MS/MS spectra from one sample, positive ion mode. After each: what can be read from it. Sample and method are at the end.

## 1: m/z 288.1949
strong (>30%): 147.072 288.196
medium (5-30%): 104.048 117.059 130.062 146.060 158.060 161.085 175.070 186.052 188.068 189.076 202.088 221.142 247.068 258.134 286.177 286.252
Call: Ion formula probably C18H26NO2+. A better scan would help confirm this. It comes off at 8.1 min.

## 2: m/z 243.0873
strong (>30%): 198.067 [C11H8N3O+ (CH3NO lost)] 243.086 [precursor]
medium (5-30%): 102.045 104.063 105.921 118.063 [C8H8N+] 118.925 129.066 141.046 [C9H5N2+] 144.057 153.042 [C5H5N4O2+ (C7H6 lost)] 170.073 172.085 [C10H10N3+ (C2HNO2 lost)] 200.080 [C11H10N3O+ (HNCO lost)] 216.075 [C11H10N3O2+ (HCN lost)] 226.058 [C12H8N3O2+ (NH3 lost)] 237.061 239.035
Call: [M+H]+ of C12H10N4O2; best candidate, uncertain: lumichrome, Cc1cc2nc3[nH]c(=O)[nH]c(=O)c3nc2cc1C. Confidence 0.62. It comes off at 3.0 min.
Possible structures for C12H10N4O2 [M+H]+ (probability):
- lumichrome, Cc1cc2nc3[nH]c(=O)[nH]c(=O)c3nc2cc1C, p=0.62
- 6,7-dimethyl-1H-benzo[g]pteridine-2,4-dione, Cc1ccc2nc3[nH]c(=O)[nH]c(=O)c3nc2c1C, p=0.03
- not listed, p=0.35

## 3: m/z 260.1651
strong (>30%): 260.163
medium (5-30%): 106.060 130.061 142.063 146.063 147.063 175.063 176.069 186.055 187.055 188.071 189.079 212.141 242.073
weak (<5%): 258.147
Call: Ion C16H22NO2+, likely [M+H]+ of C16H21NO2; structure open. It comes off at 8.5 min.

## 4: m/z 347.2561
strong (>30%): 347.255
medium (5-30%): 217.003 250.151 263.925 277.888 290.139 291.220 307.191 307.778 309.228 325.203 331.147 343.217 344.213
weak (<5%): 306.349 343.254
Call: Ion formula probably C20H36NaO3+. Another ion of the same compound would help confirm this. It comes off at 7.5 min.

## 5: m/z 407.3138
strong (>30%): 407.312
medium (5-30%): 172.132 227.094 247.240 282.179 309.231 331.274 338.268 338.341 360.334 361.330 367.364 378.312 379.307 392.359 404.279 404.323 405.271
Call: Ion formula probably C23H44NaO4+. Another ion of the same compound would help confirm this. It comes off at 8.5 min.

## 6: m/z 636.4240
strong (>30%): 495.404 [C30H55O5+] 496.409
medium (5-30%): 307.152 [C17H23O5+] 380.187 454.284 497.412
weak (<5%): 239.239 241.186 288.832 465.398 618.412 [C32H61NO8P+ (H2O lost)] 619.418
Call: Ion formula probably C32H63NO9P+. Likely class: Glycerophospholipids. Confidence 0.57. It comes off at 7.2 min.

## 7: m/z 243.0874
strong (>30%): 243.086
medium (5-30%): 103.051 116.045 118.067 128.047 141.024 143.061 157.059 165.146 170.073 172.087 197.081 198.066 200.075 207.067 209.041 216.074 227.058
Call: [M+H]+ of C12H10N4O2; best candidate, uncertain: lumichrome, Cc1cc2nc3[nH]c(=O)[nH]c(=O)c3nc2cc1C. It comes off at 3.1 min.

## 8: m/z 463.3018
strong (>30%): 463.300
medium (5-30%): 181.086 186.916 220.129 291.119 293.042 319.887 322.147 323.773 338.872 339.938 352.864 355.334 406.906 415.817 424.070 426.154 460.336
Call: Ion formula probably C25H44NaO6+. Another ion of the same compound would help confirm this. It comes off at 6.5 min.

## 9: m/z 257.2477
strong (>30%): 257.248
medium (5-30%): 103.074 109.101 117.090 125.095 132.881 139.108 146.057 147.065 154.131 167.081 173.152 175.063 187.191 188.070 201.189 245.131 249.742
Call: Ion formula probably C16H33O2+. It comes off at 7.7 min.

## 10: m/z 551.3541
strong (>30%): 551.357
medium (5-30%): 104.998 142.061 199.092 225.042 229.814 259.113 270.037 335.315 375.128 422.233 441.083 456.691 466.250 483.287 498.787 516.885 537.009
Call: Ion formula probably C29H52NaO8+. Another ion of the same compound would help confirm this. It comes off at 6.5 min.

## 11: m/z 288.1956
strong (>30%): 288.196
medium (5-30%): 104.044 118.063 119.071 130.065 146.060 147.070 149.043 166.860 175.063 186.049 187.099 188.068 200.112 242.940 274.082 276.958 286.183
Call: Ion formula probably C18H26NO2+. It comes off at 7.1 min.

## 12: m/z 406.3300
strong (>30%): 360.322 [C24H42NO+ (CH2O2 lost)] 361.326 406.330 [precursor]
medium (5-30%): 221.174 321.207 322.229 339.218 362.336 [C24H44NO+ (CO2 lost)]
weak (<5%): 118.997 164.100 206.147 231.149 240.149 313.073 323.251 357.226 359.312 382.171
Call: Ion formula probably C25H44NO3+. A better scan would help confirm this. Confidence 0.78. It comes off at 7.8 min.

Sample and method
Study organism: Homo sapiens
MS platform: maXis
Study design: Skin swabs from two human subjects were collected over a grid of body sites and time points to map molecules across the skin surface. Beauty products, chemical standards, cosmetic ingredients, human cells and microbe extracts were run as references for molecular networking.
Medium: LB
Title: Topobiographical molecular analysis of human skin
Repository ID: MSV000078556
